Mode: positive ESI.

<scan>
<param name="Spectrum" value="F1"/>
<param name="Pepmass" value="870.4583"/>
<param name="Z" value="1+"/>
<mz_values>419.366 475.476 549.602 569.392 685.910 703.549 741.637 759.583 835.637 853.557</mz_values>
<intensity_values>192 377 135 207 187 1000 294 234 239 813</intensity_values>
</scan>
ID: Tentative composition C54H64NO9+. A better scan would help confirm this. Much of the strong signal is not assigned to this ion. Eluted at 20.1 min.

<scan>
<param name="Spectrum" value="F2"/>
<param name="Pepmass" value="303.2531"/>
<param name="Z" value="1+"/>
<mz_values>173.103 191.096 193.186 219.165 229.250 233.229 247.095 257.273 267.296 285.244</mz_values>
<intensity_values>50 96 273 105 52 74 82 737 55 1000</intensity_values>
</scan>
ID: Tentative composition C17H35O4+. Much of the strong signal is not assigned to this ion. Eluted at 20.7 min.

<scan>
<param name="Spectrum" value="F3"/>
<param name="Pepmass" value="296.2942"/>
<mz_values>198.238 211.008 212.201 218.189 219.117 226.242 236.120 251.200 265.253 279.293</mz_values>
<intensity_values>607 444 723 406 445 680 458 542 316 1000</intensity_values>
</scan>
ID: Ion C19H38NO+, likely [M+H]+ of C19H37NO; structure open. Eluted at 19.0 min.

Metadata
Source: Homo sapiens
Acquired on: LTQ Orbitrap Velos
Preparation in this study: MPLEx chloroform/methanol extraction of cells; lipid (organic) phase dried and analysed by LC-MS/MS on an LTQ Orbitrap Velos, HSS T3 column, positive mode.
Treatment: mock infection (no virus)
Method: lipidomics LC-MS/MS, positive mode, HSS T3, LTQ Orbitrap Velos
Material: primary lung fibroblasts
Time: 36 h
Dataset: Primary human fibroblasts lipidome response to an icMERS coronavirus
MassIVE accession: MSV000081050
